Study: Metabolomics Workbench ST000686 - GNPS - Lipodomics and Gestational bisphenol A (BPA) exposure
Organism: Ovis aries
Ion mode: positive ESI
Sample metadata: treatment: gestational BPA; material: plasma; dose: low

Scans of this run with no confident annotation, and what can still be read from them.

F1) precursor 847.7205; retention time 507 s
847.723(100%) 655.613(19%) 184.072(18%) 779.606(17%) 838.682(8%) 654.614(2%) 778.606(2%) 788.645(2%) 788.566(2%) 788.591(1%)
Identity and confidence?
Likely the lipid SM 43:0;O3 (C48H99N2O7P, [M+H]+). A better scan would help confirm this. (p = 0.73).
Assigned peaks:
- 184.072 = C5H15NO4P+
- 655.613 = C41H84O3P+ loss of C7H16N2O4
- 847.723 = C48H100N2O7P+ (precursor)

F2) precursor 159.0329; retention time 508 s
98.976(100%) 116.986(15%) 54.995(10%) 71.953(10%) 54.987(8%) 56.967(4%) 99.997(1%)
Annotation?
Reads as inorganic or metal-containing ion. (p = 0.80)

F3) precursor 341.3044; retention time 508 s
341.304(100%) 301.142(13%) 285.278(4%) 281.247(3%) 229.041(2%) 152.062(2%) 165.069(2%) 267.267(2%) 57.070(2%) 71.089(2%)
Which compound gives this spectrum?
Ion formula probably C21H41O3+.

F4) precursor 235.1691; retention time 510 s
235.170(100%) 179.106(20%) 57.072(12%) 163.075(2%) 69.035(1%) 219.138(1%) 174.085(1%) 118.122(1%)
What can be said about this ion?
Tentatively 3,5-Ditert-butyl-4-hydroxybenzaldehyde, CC(C)(C)c1cc(C=O)cc(C(C)(C)C)c1O or a related isomer (C15H22O2, [M+H]+). (p = 0.59).
Ranked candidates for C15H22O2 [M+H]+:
- 3,5-Ditert-butyl-4-hydroxybenzaldehyde, CC(C)(C)c1cc(C=O)cc(C(C)(C)C)c1O: 37%
- 3,5-Di-tert-butylsalicylaldehyde, CC(C)(C)c1cc(C=O)c(O)c(C(C)(C)C)c1: 20%
- other: 43%
Assigned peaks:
- 163.075 = C10H11O2+ loss of C5H12
- 179.106 = C11H15O2+ loss of C4H8
- 219.138 = C14H19O2+ loss of CH4
- 235.170 = C15H23O2+ (precursor)

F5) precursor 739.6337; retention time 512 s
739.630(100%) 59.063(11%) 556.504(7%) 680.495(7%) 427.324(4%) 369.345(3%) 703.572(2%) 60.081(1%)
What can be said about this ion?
Ion formula probably C47H83N2O4+. Another ion of the same compound would help confirm this.

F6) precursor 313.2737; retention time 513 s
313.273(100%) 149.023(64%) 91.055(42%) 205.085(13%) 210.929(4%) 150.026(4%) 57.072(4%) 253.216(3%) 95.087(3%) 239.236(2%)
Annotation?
The ion is C19H37O3+.

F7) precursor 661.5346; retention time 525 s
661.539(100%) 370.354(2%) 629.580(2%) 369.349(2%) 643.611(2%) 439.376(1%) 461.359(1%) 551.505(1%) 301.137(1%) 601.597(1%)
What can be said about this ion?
Ion formula probably C39H74NaO6+. A better scan would help confirm this.

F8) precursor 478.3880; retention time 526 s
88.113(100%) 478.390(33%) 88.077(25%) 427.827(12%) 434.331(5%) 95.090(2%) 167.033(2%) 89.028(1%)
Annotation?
Ion formula probably C29H52NO4+. (p = 0.87).
Assigned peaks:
- 88.077 = C4H10NO+
- 88.113 = C5H14N+
- 478.390 = C29H52NO4+ (precursor)
